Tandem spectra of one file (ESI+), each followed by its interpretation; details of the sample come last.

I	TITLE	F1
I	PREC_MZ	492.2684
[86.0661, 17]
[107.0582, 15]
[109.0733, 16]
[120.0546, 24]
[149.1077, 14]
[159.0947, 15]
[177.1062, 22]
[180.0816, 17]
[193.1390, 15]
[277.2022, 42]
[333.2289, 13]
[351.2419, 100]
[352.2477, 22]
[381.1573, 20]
Small ions: 149.1077 C9H13N2+. It comes off at 212 s.

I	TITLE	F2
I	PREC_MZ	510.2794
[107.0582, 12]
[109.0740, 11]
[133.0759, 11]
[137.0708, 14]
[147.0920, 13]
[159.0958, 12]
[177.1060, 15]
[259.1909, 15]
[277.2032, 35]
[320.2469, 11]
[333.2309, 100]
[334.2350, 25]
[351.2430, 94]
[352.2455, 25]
Small ions: 147.0920 C9H11N2+, 133.0759 C8H9N2+. It comes off at 212 s.

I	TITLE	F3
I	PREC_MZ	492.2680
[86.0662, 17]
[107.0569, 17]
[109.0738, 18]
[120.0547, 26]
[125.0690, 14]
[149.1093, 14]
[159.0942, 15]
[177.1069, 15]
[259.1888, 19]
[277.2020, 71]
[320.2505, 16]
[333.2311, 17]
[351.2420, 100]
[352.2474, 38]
Not annotated. It comes off at 214 s.

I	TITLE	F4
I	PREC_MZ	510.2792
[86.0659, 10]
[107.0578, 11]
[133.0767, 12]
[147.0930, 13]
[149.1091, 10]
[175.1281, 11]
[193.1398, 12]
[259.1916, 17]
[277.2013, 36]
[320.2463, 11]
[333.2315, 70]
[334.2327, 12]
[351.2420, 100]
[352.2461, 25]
Unknown. It comes off at 214 s.

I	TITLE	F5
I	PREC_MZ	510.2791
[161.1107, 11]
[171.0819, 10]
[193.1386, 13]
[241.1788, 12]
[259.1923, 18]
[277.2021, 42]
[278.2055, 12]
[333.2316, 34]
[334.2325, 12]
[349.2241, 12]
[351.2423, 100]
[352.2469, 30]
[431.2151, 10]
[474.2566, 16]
Neutral losses: 2 H2O to 474.2566. It comes off at 216 s.

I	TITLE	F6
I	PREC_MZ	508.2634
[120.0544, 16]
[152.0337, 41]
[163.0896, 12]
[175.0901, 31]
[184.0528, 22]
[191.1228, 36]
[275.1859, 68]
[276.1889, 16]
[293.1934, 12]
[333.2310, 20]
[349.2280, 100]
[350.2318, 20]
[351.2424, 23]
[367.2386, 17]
Unknown. It comes off at 219 s.

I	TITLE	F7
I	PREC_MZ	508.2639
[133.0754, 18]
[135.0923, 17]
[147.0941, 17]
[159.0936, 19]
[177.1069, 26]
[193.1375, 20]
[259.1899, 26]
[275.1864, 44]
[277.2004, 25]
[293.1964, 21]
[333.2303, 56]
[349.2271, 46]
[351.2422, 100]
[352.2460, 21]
Small ions: 133.0754 C8H9N2+. It comes off at 222 s.

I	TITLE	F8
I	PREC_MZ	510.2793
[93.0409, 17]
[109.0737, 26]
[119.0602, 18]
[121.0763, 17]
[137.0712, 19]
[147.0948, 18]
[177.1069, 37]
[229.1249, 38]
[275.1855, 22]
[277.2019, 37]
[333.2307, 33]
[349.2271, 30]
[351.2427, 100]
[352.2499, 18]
Small ions: 137.0712 C7H9N2O+, 121.0763 C7H9N2+, 119.0602 C7H7N2+. It comes off at 224 s.

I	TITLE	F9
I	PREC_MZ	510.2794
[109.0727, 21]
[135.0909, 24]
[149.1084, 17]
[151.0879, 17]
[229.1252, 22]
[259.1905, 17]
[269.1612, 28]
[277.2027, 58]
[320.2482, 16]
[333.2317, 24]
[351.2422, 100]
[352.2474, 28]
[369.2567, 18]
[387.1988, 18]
Small ions: 135.0909 C8H11N2+. It comes off at 229 s.

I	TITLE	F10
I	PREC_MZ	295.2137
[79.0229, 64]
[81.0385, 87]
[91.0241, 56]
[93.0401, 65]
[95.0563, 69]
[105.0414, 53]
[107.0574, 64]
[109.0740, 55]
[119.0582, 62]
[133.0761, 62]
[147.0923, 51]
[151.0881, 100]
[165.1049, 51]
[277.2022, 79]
Neutral losses: H2O to 277.2022. Small ions: 133.0761 C8H9N2+. It comes off at 229 s.

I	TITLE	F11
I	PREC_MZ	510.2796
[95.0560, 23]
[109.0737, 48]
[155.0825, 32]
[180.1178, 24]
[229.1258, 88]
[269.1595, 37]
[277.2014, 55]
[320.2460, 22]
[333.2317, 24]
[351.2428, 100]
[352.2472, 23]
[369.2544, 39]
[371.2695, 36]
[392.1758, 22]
Not annotated. It comes off at 231 s.

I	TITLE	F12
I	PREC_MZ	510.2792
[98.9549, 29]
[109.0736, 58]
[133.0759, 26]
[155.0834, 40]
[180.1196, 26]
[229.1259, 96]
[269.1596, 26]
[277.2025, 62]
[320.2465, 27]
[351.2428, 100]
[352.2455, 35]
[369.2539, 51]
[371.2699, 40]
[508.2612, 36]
Small ions: 133.0759 C8H9N2+. It comes off at 232 s.

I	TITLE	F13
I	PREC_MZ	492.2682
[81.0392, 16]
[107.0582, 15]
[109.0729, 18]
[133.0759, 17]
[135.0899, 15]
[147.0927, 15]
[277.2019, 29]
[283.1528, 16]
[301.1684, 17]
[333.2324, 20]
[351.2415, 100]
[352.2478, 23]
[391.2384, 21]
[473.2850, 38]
Small ions: 133.0759 C8H9N2+. It comes off at 235 s.

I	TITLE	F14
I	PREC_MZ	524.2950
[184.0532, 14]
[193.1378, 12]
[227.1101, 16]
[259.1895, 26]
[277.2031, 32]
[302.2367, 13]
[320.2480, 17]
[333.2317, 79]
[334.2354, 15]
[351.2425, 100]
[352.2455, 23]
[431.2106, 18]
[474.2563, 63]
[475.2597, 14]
Unknown. It comes off at 237 s.

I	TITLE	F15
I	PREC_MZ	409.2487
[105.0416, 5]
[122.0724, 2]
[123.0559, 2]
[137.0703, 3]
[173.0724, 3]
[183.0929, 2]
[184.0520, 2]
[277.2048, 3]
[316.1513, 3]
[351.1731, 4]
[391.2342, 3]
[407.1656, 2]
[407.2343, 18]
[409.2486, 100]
Tentative composition C25H33N2O3+. It comes off at 237 s.

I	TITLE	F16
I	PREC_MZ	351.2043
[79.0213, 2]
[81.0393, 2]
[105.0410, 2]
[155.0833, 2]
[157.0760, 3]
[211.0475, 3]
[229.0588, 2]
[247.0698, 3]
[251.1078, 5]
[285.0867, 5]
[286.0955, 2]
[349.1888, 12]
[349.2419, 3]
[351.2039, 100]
Small ions: 157.0760 C10H9N2+. It comes off at 242 s.

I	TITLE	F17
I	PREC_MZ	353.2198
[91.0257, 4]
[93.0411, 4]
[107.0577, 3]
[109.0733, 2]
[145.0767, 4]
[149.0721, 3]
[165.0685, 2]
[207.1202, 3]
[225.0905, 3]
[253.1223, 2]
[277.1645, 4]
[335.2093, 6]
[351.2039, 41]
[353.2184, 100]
Tentative composition C20H30N2NaO2+. A better scan would help confirm this. It comes off at 243 s.

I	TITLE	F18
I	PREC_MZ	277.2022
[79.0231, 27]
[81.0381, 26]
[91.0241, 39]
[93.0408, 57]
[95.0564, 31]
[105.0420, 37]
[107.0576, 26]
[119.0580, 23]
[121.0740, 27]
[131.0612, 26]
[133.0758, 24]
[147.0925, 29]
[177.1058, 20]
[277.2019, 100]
Small ions: 133.0758 C8H9N2+. It comes off at 248 s.

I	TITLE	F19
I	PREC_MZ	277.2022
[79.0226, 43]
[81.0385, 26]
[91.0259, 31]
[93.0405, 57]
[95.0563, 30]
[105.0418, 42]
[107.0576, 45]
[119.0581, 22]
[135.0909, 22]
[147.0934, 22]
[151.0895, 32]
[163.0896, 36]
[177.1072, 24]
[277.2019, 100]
Small ions: 135.0909 C8H11N2+. It comes off at 250 s.

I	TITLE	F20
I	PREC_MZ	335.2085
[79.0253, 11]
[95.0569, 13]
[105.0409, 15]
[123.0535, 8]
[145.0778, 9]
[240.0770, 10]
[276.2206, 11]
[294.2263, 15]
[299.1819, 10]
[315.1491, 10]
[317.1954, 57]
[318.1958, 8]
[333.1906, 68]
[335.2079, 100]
Tentative formulas, best first: C17H27N4O3+ (35% of fragment height); C16H31O7+ (22% of fragment height). It comes off at 251 s.

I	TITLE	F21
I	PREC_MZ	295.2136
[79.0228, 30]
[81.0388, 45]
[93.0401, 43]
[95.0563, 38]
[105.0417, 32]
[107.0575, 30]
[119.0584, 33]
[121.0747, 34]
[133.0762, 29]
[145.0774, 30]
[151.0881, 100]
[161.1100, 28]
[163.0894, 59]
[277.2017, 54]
Neutral losses: H2O to 277.2017. Small ions: 133.0762 C8H9N2+. It comes off at 251 s.

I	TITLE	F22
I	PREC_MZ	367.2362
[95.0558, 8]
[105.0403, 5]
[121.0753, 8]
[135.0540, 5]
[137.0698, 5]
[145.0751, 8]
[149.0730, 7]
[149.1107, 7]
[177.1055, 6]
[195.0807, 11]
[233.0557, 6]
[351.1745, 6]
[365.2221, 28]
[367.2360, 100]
Small ions: 145.0751 C9H9N2+, 121.0753 C7H9N2+. It comes off at 252 s.

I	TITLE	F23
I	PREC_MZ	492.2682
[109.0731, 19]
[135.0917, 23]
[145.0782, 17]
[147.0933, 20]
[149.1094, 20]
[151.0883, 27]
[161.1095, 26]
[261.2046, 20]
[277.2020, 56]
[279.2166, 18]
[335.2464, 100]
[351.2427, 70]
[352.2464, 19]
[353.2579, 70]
Small ions: 135.0917 C8H11N2+. It comes off at 255 s.

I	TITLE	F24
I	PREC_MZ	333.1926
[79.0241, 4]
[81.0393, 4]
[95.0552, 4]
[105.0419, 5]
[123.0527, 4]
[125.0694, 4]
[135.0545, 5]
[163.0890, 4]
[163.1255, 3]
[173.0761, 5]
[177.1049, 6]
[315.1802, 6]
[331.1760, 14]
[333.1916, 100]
Neutral losses: H2O to 315.1802. It comes off at 258 s.

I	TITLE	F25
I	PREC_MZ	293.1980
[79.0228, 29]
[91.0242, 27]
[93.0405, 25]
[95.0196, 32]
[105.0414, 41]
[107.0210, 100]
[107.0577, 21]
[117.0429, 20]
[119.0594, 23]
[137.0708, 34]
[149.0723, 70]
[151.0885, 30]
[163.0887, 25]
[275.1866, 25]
Neutral losses: H2O to 275.1866. It comes off at 259 s.

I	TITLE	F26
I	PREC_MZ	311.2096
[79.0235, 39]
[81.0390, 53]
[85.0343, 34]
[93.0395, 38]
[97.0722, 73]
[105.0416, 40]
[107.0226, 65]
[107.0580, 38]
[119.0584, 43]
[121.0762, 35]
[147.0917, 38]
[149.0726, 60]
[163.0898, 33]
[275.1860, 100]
Small ions: 147.0917 C9H11N2+, 121.0762 C7H9N2+. It comes off at 260 s.

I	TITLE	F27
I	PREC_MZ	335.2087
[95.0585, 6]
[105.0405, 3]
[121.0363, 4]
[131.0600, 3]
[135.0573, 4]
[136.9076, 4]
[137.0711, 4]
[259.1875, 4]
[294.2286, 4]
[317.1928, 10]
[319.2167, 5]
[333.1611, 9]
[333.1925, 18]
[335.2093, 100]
Small ions: 137.0711 C7H9N2O+, 131.0600 C8H7N2+. It comes off at 267 s.

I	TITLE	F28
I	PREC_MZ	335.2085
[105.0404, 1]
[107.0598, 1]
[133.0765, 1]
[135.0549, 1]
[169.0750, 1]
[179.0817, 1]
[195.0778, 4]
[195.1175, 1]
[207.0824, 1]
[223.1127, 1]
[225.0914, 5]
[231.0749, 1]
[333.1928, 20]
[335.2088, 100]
Small ions: 133.0765 C8H9N2+. Tentative formulas, best first: C17H27N4O3+ (57% of fragment height). It comes off at 269 s.

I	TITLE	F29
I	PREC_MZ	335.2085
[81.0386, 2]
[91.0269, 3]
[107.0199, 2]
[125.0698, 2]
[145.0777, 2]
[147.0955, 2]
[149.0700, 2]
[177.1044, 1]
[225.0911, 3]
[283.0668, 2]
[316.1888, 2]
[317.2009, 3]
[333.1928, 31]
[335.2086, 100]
Tentative formulas, best first: C17H27N4O3+ (35% of fragment height). It comes off at 271 s.

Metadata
Source given for the study: Several mushrooms species
Mass spectrometer: impact HD
Material: mushroom fruiting body tissue
Extract: methanol
Setting: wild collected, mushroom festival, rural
Project: Mount Pisgah Mushrooms 2019 Samples
Keywords: Mushrooms, Mount Pisgah
Repository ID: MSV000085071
